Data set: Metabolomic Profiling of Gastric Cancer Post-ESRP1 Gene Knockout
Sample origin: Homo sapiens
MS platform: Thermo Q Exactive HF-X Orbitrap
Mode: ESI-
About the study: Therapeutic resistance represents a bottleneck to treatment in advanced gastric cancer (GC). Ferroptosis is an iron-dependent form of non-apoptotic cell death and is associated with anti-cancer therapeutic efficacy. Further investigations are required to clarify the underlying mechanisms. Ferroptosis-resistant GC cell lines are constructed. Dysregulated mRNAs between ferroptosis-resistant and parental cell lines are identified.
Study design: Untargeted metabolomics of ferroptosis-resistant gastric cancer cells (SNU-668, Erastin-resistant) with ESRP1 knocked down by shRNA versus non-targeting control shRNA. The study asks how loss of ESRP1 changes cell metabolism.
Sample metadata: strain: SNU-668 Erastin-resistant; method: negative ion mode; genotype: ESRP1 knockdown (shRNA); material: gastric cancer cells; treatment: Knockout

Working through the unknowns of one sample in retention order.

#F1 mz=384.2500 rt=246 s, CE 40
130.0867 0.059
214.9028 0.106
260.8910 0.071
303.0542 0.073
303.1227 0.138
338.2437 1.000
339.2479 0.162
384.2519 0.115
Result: Best ion formula, uncertain: C19H34N3O5-.

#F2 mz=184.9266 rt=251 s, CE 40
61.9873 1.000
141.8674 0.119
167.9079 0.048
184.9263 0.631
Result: Reads as inorganic or metal-containing ion.

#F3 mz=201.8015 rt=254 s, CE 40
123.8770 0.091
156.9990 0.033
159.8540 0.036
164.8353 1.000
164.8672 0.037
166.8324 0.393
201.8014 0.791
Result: Reads as inorganic or metal-containing ion.

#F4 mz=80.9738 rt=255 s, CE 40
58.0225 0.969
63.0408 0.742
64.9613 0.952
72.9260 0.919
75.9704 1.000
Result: Reads as inorganic or metal-containing ion.

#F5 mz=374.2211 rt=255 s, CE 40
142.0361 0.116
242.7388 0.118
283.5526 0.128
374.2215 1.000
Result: Best ion formula, uncertain: C18H33ClN3O3-. Another ion of the same compound would help confirm this.

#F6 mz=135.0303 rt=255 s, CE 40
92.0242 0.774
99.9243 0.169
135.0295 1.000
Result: The ion is C4H7O5-. Possibly formed in the source. The spectrum may be mixed.

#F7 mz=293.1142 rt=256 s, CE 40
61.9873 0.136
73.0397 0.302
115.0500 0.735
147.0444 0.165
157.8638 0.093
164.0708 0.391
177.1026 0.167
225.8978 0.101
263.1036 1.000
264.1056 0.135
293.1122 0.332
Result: Peaks explained: 164.0708 C9H10NO2-, 115.0500 C4H7N2O2-. The ion is C14H17N2O5-. Class: Carboxylic acids and derivatives.

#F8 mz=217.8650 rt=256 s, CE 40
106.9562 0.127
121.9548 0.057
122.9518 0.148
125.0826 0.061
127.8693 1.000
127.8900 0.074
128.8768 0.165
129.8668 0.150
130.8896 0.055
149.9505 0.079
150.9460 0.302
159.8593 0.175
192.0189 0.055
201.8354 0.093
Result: Reads as inorganic or metal-containing ion.

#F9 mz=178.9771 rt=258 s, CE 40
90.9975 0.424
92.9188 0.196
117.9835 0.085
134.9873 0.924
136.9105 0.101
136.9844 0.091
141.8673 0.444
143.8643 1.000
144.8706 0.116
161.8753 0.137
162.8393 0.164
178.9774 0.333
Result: Reads as inorganic or metal-containing ion.

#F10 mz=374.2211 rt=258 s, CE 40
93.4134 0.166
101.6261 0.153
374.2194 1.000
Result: Best ion formula, uncertain: C18H33ClN3O3-. Another ion of the same compound would help confirm this.

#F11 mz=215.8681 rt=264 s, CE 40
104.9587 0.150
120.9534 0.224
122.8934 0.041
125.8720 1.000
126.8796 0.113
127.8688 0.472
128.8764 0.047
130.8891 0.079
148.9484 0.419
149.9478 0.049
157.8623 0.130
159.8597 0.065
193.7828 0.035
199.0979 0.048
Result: Reads as inorganic or metal-containing ion.

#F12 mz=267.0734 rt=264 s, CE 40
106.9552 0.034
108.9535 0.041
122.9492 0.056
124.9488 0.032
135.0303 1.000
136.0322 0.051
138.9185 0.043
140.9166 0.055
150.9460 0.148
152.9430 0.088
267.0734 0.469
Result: Likely Inosine, O=c1nc[nH]c2c1ncn2C1OC(CO)C(O)C1O (C10H12N4O5, [M-H]-). Class: Purine nucleosides.
Chance of each structure for C10H12N4O5 [M-H]-: Inosine, O=c1nc[nH]c2c1ncn2C1OC(CO)C(O)C1O (0.76); none of these (0.24)

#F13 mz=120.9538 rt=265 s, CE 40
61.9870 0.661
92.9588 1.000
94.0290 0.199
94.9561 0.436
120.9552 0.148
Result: Reads as inorganic or metal-containing ion.

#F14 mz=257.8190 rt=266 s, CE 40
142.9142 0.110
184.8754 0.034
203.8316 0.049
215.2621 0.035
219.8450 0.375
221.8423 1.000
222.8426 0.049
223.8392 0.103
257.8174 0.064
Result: Reads as inorganic or metal-containing ion.

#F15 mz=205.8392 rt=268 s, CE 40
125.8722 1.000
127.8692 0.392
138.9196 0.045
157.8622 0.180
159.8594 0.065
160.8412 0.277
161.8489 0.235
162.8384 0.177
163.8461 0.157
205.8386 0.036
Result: Reads as inorganic or metal-containing ion.
